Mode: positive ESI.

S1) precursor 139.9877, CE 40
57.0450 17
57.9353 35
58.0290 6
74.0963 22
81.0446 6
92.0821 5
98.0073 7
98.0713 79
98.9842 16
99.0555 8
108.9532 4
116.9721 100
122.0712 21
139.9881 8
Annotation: Reads as inorganic or metal-containing ion. This scan alone may not settle the call. Retention 913 s.

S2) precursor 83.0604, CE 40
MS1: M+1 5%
56.0498 75 C3H6N+ (loss of HCN)
60.9055 6
83.0605 100 C4H7N2+ (precursor)
Annotation: C4H7N2+; most likely C4H6N2 as [M+H]+. No structure assigned. This scan alone may not settle the call. Retention 914 s.
Candidates for C4H6N2 [M+H]+, with the chance of each: Fomepizole, Cc1cn[nH]c1, p=0.14 | 2-(aziridin-1-yl)acetonitrile, N#CCN1CC1, p=0.06 | 2-aminobut-3-enenitrile, C=CC(N)C#N, p=0.06 | 4-methylimidazole, Cc1cnc[nH]1, p=0.03 | other, p=0.71

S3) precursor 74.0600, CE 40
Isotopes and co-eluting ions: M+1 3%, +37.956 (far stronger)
56.0498 36 C3H6N+ (loss of H2O)
57.0339 7 C3H5O+ (loss of NH3)
58.0292 1
74.0601 100 C3H8NO+ (precursor)
Annotation: C3H8NO+; most likely C3H7NO as [M+H]+. No structure assigned. Retention 916 s.
Candidates for C3H7NO [M+H]+, with the chance of each: Aminoacetone, CC(=O)CN, p=0.27 | Acetone oxime, CC(C)=NO, p=0.06 | N-Methylacetamide, CNC(C)=O, p=0.03 | 3-Aminopropanal, NCCC=O, p=0.03 | other, p=0.61

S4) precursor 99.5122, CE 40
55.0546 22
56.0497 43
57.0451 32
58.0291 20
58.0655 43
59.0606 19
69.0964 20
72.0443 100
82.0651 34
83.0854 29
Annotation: No confident match or formula. Retention 917 s.

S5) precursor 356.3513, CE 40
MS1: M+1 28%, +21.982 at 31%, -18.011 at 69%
55.0546 67 C4H7+
57.0701 61 C4H9+
67.0543 37 C5H7+
69.0701 78 C5H9+
71.0856 12 C5H11+
81.0698 45 C6H9+
83.0855 66 C6H11+
95.0856 40 C7H11+
97.1011 43 C7H13+
100.0757 13 C5H10NO+
107.0859 12 C8H11+
121.1014 11 C9H13+
321.3153 16 C22H41O+ (loss of H2O + NH3)
338.3401 100
Annotation: C22H46NO2+; most likely C22H45NO2 as [M+H]+. No structure assigned. Retention 917 s.

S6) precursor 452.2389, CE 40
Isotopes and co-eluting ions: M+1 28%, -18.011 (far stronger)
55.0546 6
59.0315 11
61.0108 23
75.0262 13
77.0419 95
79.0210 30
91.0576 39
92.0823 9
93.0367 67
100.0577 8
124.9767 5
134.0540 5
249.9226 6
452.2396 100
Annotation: Tentative formulas, best first: C23H38N3O2S2+ (77% of fragment height). Retention 921 s.

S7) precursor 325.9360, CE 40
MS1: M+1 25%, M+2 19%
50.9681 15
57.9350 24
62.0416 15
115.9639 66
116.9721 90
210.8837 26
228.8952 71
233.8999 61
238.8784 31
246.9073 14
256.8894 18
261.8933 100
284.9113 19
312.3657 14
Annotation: Reads as inorganic or metal-containing ion. Retention 921 s.

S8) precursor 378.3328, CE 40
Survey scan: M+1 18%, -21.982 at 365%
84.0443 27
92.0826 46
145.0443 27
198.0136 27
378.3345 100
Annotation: Composition C22H45NNaO2+; not identified further. Another ion of the same compound would help confirm this. Retention 923 s.

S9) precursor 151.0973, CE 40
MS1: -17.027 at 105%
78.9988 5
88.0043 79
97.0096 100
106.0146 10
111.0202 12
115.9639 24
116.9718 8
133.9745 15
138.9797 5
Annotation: Ion formula probably C7H11N4+. Another ion of the same compound would help confirm this. Much of the strong signal is not assigned to this ion. Retention 923 s.

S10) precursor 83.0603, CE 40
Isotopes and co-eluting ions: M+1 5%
51.2247 7
56.0499 64 C3H6N+ (loss of HCN)
66.4489 7
73.5628 9
83.0605 100 C4H7N2+ (precursor)
Annotation: Composition C4H7N2+; not identified further. This scan alone may not settle the call. Retention 925 s.
Candidates for C4H6N2 [M+H]+, with the chance of each: Fomepizole, Cc1cn[nH]c1, p=0.19 | 1-Methylimidazole, Cn1ccnc1, p=0.05 | other, p=0.76

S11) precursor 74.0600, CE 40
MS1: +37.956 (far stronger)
56.0498 37 C3H6N+ (loss of H2O)
57.0339 8 C3H5O+ (loss of NH3)
58.0292 1
74.0602 100 C3H8NO+ (precursor)
Annotation: Tentatively Aminoacetone, CC(=O)CN (C3H7NO, [M+H]+). Retention 928 s.
Candidates for C3H7NO [M+H]+, with the chance of each: Aminoacetone, CC(=O)CN, p=0.52 | other, p=0.48

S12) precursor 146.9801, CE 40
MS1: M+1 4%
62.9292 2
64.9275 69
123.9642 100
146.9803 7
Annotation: Reads as inorganic or metal-containing ion. Retention 930 s.

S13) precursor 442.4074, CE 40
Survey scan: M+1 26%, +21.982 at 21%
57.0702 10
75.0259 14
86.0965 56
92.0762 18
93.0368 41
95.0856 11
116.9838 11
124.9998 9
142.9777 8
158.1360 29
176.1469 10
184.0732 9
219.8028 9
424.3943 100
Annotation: Unknown. Retention 931 s.

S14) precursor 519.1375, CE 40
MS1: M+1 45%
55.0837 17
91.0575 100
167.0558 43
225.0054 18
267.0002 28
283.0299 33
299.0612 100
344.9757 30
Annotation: Reads as siloxane background ion. Retention 931 s.

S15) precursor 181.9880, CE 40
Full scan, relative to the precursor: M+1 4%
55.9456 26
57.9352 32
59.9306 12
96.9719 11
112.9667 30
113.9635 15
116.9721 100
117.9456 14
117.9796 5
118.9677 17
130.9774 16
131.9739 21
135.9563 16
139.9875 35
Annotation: Reads as inorganic or metal-containing ion. Retention 933 s.

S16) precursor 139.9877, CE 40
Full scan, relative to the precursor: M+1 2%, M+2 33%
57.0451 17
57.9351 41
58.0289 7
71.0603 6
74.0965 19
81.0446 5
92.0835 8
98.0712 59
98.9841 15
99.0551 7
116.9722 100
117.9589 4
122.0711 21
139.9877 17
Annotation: Reads as inorganic or metal-containing ion. This scan alone may not settle the call. Retention 934 s.

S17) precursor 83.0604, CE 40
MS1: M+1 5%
50.1482 6
56.0498 58 C3H6N+ (loss of HCN)
83.0605 100 C4H7N2+ (precursor)
Annotation: C4H7N2+; most likely C4H6N2 as [M+H]+. No structure assigned. This scan alone may not settle the call. Retention 936 s.
Candidates for C4H6N2 [M+H]+, with the chance of each: Fomepizole, Cc1cn[nH]c1, p=0.34 | 4-methylimidazole, Cc1cnc[nH]1, p=0.06 | other, p=0.60

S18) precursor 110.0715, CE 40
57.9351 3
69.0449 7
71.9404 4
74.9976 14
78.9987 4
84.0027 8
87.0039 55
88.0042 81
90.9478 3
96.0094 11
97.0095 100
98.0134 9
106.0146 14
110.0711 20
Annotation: Composition C5H8N3+; not identified further. This scan alone may not settle the call. Much of the strong signal is not assigned to this ion. The spectrum may be mixed. Retention 936 s.

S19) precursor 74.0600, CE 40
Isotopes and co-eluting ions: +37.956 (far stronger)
56.0498 35 C3H6N+ (loss of H2O)
57.0337 7 C3H5O+ (loss of NH3)
74.0601 100 C3H8NO+ (precursor)
Annotation: C3H8NO+; most likely C3H7NO as [M+H]+. No structure assigned. Retention 939 s.
Candidates for C3H7NO [M+H]+, with the chance of each: Propanamide, CCC(N)=O, p=0.15 | N-Methylacetamide, CNC(C)=O, p=0.15 | 2-aminoprop-2-en-1-ol, C=C(N)CO, p=0.15 | Aminoacetone, CC(=O)CN, p=0.11 | Acetone oxime, CC(C)=NO, p=0.07 | other, p=0.37

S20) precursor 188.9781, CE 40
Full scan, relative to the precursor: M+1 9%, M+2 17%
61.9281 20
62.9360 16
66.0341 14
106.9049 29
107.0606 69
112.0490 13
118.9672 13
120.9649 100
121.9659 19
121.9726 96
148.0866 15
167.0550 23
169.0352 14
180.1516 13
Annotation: Reads as inorganic or metal-containing ion. Retention 940 s.

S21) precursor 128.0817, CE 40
55.0546 5 C4H7+ (loss of CH3N3O)
58.0655 22 C3H8N+ (loss of C2H2N2O)
59.0607 7 C2H7N2+ (loss of C3H3NO)
68.0498 4 C4H6N+ (loss of CH4N2O)
70.0651 78 C4H8N+ (loss of CH2N2O)
82.0655 5
84.0553 4 C3H6N3+ (loss of C2H4O)
85.0759 32 C4H9N2+ (loss of HNCO)
86.0602 36 C4H8NO+ (loss of CH2N2)
87.0556 7 C3H7N2O+ (loss of C2H3N)
92.0835 9
111.0551 4 C5H7N2O+ (loss of NH3)
111.0917 100
128.0818 7 C5H10N3O+ (precursor)
Annotation: Ion formula probably C5H10N3O+. The spectrum may be mixed. Retention 941 s.

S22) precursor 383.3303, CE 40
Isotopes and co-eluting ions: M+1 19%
55.0544 11 C4H7+
61.0550 11
81.0701 61 C6H9+
95.0859 18 C7H11+
204.0374 13
273.2665 12
339.3264 13
383.3291 100 C27H43O+ (precursor)
Annotation: Ion formula probably C27H43O+. Retention 941 s.
Candidates for C27H42O [M+H]+, with the chance of each: 3,5-cholestadien-7-one, CC(C)CCCC(C)C1CCC2C3C(=O)C=C4C=CCCC4(C)C3CCC12C, p=0.22 | CC(C)CCCC(C)C1CCC2C3C(C=O)=C4C=CCCC4(C)C3CCC12C, p=0.06 | CC(C)CCCC(C)C1CCC2C3CC(=O)C4=CC=CCC4(C)C3CCC12C, p=0.04 | CCC(C=CC(C)C1CCC2C1CCC1C3CCC(=O)CC3=CCC12)C(C)C, p=0.04 | CC(C)CCCC(C)C1CCC2C3CC=C4C(=O)C=CCC4(C)C3CCC12C, p=0.03 | other, p=0.61

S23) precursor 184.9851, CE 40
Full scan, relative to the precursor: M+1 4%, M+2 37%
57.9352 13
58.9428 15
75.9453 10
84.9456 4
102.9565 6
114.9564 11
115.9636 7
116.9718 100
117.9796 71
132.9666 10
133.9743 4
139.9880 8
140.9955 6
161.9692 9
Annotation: Reads as inorganic or metal-containing ion. Retention 942 s.

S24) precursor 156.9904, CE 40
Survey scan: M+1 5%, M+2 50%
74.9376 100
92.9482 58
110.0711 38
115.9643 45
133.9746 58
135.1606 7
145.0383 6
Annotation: Reads as inorganic or metal-containing ion. Retention 943 s.

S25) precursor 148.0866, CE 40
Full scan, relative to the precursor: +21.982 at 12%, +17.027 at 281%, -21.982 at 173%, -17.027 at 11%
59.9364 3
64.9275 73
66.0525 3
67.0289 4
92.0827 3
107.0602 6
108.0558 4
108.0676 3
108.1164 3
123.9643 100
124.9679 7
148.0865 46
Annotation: Ion formula probably C8H10N3+. Much of the strong signal is not assigned to this ion. Retention 944 s.

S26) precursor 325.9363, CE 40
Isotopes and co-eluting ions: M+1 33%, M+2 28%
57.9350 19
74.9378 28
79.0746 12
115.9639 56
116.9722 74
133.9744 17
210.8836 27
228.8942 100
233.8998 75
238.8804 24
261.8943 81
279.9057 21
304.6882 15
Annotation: Reads as inorganic or metal-containing ion. Retention 944 s.

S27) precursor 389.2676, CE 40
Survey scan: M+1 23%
57.0703 9 C4H9+
69.0701 32 C5H9+
100.9517 9
149.0235 100 C8H5O3+
150.0470 8
Annotation: Ion formula probably C24H37O4+. Class: Benzene and substituted derivatives. Retention 945 s.
Candidates for C24H36O4 [M+H]+, with the chance of each: 2-[(E)-hexadec-4-enoxy]carbonylbenzoic acid, CCCCCCCCCCCC=CCCCOC(=O)c1ccccc1C(=O)O, p=0.16 | 2-O-(2-cyclohexylethyl) 1-O-octyl benzene-1,2-dicarboxylate, CCCCCCCCOC(=O)c1ccccc1C(=O)OCCC1CCCCC1, p=0.04 | other, p=0.80

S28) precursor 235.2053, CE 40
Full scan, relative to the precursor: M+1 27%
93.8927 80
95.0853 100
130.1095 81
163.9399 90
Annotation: Composition C16H27O+; not identified further. This scan alone may not settle the call. Much of the strong signal is not assigned to this ion. Retention 946 s.

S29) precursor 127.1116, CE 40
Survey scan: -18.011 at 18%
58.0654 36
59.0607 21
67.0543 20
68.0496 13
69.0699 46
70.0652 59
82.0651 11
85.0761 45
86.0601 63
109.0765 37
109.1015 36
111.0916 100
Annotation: Precursor loses H2O to 109.1015. Retention 947 s.

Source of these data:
Organism or sample type: Canis lupus familiaris
Instrument: Thermo Q Exactive Orbitrap
Run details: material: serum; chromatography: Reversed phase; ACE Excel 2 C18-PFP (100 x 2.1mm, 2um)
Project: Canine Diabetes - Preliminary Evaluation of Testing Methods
